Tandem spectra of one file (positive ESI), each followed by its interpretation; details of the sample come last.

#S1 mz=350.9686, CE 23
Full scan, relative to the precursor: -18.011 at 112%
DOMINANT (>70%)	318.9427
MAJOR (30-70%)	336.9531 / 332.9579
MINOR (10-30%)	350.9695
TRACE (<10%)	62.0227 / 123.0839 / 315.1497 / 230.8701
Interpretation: Reads as inorganic or metal-containing ion. RT 1.6 min.

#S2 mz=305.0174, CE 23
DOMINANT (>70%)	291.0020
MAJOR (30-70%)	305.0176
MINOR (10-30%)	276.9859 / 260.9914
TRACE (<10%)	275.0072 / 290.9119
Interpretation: Reads as metal adduct ion. RT 1.6 min.

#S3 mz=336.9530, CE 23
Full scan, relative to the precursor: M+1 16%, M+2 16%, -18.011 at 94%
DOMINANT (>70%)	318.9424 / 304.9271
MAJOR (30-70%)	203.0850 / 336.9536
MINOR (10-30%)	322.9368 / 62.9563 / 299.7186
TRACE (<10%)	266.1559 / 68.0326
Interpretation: Reads as inorganic or metal-containing ion. RT 1.6 min.

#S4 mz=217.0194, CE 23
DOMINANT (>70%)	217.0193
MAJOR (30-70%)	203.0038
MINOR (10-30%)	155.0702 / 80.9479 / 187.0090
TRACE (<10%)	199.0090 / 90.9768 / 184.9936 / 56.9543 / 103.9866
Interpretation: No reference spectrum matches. Tentative formulas, best first: C8H10ClN2OS+, score 0.35; C7H10N2O2PS+, score 0.15. The spectrum may be mixed. RT 1.6 min.

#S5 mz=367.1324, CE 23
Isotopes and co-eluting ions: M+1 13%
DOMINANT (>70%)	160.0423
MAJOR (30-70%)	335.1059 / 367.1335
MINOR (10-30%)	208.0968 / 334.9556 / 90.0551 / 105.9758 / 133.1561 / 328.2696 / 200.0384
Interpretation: Tentatively COC(=O)C(NC(=O)Cc1ccccc1)C1NC(C(=O)O)C(C)(C)S1 (C17H22N2O5S, [M+H]+). This scan alone may not settle the call. RT 1.6 min.
Assigned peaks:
- m/z 367.1335 C17H23N2O5S+ precursor
- m/z 335.1059 C16H19N2O4S+ (loss of CH4O)
- m/z 208.0968 C11H14NO3+ (loss of C6H9NO2S)
- m/z 200.0384 C8H10NO3S+ (loss of C9H13NO2)
- m/z 160.0423 C6H10NO2S+
- m/z 90.0551 C3H8NO2+
Possible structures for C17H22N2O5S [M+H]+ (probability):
- COC(=O)C(NC(=O)Cc1ccccc1)C1NC(C(=O)O)C(C)(C)S1 (0.70)
- other (0.30)

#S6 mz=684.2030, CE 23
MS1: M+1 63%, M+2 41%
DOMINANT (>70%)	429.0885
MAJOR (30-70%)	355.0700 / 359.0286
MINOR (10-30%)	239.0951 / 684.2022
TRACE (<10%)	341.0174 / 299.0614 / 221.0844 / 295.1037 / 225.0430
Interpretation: Reads as siloxane background ion. RT 1.6 min.

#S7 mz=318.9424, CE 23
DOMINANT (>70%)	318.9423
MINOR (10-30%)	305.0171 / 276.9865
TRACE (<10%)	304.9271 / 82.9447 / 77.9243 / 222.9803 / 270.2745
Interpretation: Reads as inorganic or metal-containing ion. RT 1.6 min.

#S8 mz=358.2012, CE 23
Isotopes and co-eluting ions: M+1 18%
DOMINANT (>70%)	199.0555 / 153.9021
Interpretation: Best ion formula, uncertain: C21H28NO4+. This scan alone may not settle the call. RT 1.6 min.

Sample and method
Organism or sample type: Homo sapiens
Mass spectrometer: Thermo Orbitrap Exploris 240
Time: 24 hours post infection
Material: cultured fibroblast cells
Strain: HFF-hTERT fibroblasts
Treatment: mock infection
Run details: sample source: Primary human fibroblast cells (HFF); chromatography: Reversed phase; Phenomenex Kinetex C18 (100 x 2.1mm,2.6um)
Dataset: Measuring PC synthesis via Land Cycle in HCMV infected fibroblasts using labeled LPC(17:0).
